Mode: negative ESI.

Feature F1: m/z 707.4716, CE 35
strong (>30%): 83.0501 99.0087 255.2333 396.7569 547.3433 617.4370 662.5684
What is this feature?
Best ion formula, uncertain: C40H67O10-. This scan alone may not settle the call. RT = 3.6 min.
Assigned peaks: 83.0501 C5H7O-; 99.0087 C4H3O3-; 255.2333 C16H31O2-; 547.3433 C28H51O10-; 617.4370 C37H61O7- (loss of C3H6O3)

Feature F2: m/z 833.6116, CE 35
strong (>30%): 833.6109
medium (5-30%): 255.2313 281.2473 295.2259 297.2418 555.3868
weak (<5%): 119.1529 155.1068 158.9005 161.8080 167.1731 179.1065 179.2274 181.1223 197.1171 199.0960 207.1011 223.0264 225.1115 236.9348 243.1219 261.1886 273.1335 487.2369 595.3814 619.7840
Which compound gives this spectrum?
Best ion formula, uncertain: C49H85O10-. RT = 3.6 min.
Assigned peaks: 155.1068 C9H15O2-; 179.1065 C11H15O2-; 181.1223 C11H17O2-; 197.1171 C11H17O3-; 199.0960 C10H15O4-; 207.1011 C12H15O3-; 225.1115 C12H17O4-; 243.1219 C12H19O5-; 255.2313 C16H31O2-; 273.1335 C13H21O6-; 281.2473 C18H33O2-; 295.2259 C18H31O3-; 297.2418 C18H33O3-; 555.3868 C31H55O8-; 595.3814 C33H55O9-; 833.6109 C49H85O10- precursor

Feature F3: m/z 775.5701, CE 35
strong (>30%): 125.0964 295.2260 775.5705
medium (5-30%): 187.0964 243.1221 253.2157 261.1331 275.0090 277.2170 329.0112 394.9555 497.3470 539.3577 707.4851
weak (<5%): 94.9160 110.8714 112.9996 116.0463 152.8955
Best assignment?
Best ion formula, uncertain: C46H79O9-. RT = 3.6 min.
Assigned peaks: 125.0964 C8H13O-; 187.0964 C9H15O4-; 243.1221 C12H19O5-; 253.2157 C16H29O2-; 261.1331 C12H21O6-; 277.2170 C18H29O2-; 295.2260 C18H31O3-; 497.3470 C28H49O7-; 539.3577 C30H51O8-; 775.5705 C46H79O9- precursor

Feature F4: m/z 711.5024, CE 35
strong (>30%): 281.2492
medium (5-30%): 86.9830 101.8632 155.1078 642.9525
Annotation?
Ranked ion formulas (unconfirmed): C40H71O10-, score 0.55. Top candidate: [M-H]- of C40H72O10. Under C40H71O10-: fragments: 281.2492 C18H33O2-, 155.1078 C9H15O2-. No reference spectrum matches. RT = 3.6 min

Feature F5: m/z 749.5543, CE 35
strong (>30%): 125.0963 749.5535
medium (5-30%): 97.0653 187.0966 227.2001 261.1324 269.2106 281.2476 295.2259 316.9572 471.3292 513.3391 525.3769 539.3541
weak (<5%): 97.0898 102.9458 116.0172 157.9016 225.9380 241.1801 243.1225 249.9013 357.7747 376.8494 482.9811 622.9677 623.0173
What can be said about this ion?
Ranked ion formulas (unconfirmed): C44H77O9-, score 0.33. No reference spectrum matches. RT = 3.6 min

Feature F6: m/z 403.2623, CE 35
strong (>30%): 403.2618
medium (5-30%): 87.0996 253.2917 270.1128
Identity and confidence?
The ion is C28H35O2-. This scan alone may not settle the call. The spectrum may be mixed. RT = 3.6 min

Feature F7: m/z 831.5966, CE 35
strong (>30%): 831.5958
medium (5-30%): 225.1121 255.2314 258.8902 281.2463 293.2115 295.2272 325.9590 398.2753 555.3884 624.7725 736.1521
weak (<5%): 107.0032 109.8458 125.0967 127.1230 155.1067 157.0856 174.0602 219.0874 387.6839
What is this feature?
C47H84NaO10-; most likely C47H86O10 as [M+Na-2H]-. No structure assigned. Another ion of the same compound would help confirm this. RT = 3.6 min.
Assigned peaks: 125.0967 C8H13O-; 155.1067 C9H15O2-; 157.0856 C8H13O3-; 219.0874 C9H15O6-; 255.2314 C16H31O2-; 831.5958 C47H84NaO10- precursor

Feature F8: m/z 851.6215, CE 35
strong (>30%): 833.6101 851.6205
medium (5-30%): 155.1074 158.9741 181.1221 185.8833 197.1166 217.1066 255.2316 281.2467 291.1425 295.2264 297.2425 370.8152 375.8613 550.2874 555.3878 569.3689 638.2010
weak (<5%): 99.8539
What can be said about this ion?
Best ion formula, uncertain: C49H87O11-. Another ion of the same compound would help confirm this. RT = 3.6 min.
Assigned peaks: 155.1074 C9H15O2-; 181.1221 C11H17O2-; 197.1166 C11H17O3-; 217.1066 C10H17O5-; 255.2316 C16H31O2-; 281.2467 C18H33O2-; 291.1425 C13H23O7-; 295.2264 C18H31O3-; 297.2425 C18H33O3-; 555.3878 C31H55O8-; 569.3689 C31H53O9-; 833.6101 C49H85O10- (loss of H2O); 851.6205 C49H87O11- precursor

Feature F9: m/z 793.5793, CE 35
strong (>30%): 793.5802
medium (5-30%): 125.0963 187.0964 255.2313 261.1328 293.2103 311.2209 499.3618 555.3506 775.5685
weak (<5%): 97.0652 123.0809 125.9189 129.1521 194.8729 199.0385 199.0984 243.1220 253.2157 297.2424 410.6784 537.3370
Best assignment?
Best ion formula, uncertain: C46H81O10-. RT = 3.5 min.
Assigned peaks: 97.0652 C6H9O-; 123.0809 C8H11O-; 125.0963 C8H13O-; 187.0964 C9H15O4-; 199.0385 C12H7O3-; 199.0984 C10H15O4-; 243.1220 C12H19O5-; 253.2157 C16H29O2-; 255.2313 C16H31O2-; 261.1328 C12H21O6-; 293.2103 C18H29O3-; 297.2424 C18H33O3-; 311.2209 C18H31O4-; 499.3618 C28H51O7-; 537.3370 C30H49O8-; 555.3506 C30H51O9-; 775.5685 C46H79O9- (loss of H2O); 793.5802 C46H81O10- precursor

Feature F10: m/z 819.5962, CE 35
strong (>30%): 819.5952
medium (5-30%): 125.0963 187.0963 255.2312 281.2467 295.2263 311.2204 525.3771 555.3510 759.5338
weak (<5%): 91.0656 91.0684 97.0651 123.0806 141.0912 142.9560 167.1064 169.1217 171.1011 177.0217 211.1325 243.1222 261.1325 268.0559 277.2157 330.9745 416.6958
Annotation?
Best ion formula, uncertain: C48H83O10-. RT = 3.6 min.
Assigned peaks: 97.0651 C6H9O-; 123.0806 C8H11O-; 125.0963 C8H13O-; 141.0912 C8H13O2-; 167.1064 C10H15O2-; 169.1217 C10H17O2-; 171.1011 C9H15O3-; 187.0963 C9H15O4-; 211.1325 C12H19O3-; 243.1222 C12H19O5-; 255.2312 C16H31O2-; 261.1325 C12H21O6-; 277.2157 C18H29O2-; 281.2467 C18H33O2-; 295.2263 C18H31O3-; 311.2204 C18H31O4-; 525.3771 C30H53O7-; 555.3510 C30H51O9-; 759.5338 C45H75O9- (loss of C3H8O); 819.5952 C48H83O10- precursor

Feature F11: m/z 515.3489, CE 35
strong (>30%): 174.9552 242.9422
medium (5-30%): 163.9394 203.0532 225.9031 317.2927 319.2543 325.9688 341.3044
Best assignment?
Best ion formula, uncertain: C29H52ClO5-. Another ion of the same compound would help confirm this. Some main peaks are unassigned, so the spectrum may be mixed. The spectrum may be mixed. RT = 3.6 min

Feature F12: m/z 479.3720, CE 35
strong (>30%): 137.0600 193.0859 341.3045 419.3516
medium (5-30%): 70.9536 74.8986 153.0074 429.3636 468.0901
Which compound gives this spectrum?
Best ion formula, uncertain: C29H51O5-. RT = 3.6 min.
Assigned peaks: 137.0600 C8H9O2-; 193.0859 C11H13O3-; 341.3045 C21H41O3-; 419.3516 C27H47O3- (loss of C2H4O2)

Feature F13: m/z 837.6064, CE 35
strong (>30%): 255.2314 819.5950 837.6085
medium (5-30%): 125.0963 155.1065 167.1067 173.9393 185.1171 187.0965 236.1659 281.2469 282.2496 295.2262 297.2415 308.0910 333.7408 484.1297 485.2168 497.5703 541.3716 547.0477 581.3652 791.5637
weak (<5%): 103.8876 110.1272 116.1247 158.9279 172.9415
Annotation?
Best ion formula, uncertain: C48H85O11-. Another ion of the same compound would help confirm this. RT = 3.6 min.
Assigned peaks: 125.0963 C8H13O-; 155.1065 C9H15O2-; 167.1067 C10H15O2-; 185.1171 C10H17O3-; 187.0965 C9H15O4-; 255.2314 C16H31O2-; 281.2469 C18H33O2-; 295.2262 C18H31O3-; 297.2415 C18H33O3-; 541.3716 C30H53O8-; 581.3652 C32H53O9-; 791.5637 C46H79O10- (loss of C2H6O); 819.5950 C48H83O10- (loss of H2O); 837.6085 C48H85O11- precursor

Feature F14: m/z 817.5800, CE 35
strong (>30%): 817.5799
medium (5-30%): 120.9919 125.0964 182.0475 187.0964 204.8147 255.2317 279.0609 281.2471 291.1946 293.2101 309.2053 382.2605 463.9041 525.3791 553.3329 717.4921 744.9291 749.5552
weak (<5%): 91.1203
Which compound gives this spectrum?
Best ion formula, uncertain: C48H81O10-. RT = 3.6 min.
Assigned peaks: 125.0964 C8H13O-; 187.0964 C9H15O4-; 255.2317 C16H31O2-; 281.2471 C18H33O2-; 291.1946 C18H27O3-; 293.2101 C18H29O3-; 309.2053 C18H29O4-; 525.3791 C30H53O7-; 553.3329 C30H49O9-; 717.4921 C42H69O9-; 749.5552 C44H77O9- (loss of C4H4O); 817.5799 C48H81O10- precursor

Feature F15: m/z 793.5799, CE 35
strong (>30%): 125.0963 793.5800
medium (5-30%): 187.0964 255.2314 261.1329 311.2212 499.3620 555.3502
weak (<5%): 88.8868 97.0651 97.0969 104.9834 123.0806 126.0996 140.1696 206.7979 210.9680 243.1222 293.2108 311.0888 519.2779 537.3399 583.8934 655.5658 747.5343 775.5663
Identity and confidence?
Best ion formula, uncertain: C46H81O10-. RT = 3.6 min.
Assigned peaks: 97.0651 C6H9O-; 125.0963 C8H13O-; 187.0964 C9H15O4-; 243.1222 C12H19O5-; 255.2314 C16H31O2-; 261.1329 C12H21O6-; 293.2108 C18H29O3-; 311.0888 C18H15O5-; 311.2212 C18H31O4-; 499.3620 C28H51O7-; 537.3399 C30H49O8-; 555.3502 C30H51O9-; 655.5658 C43H75O4-; 747.5343 C44H75O9- (loss of C2H6O); 775.5663 C46H79O9- (loss of H2O); 793.5800 C46H81O10- precursor

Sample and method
Organism: Homo sapiens
Acquired on: Obitrap ID-X Tribrid
Study design: Human tibial bone from four body donors was sampled fresh and again after skeletonisation outdoors at several post-mortem intervals. Metabolomics and lipidomics were run to find markers that separate fresh from decomposed bone and estimate the post-mortem interval.
Sample metadata: material: tibial bone; clinical group: deceased body donor; time: 872 days post-mortem; decomposition stage: Skeletonised; method: HILIC, negative ESI, metabolomics
Project: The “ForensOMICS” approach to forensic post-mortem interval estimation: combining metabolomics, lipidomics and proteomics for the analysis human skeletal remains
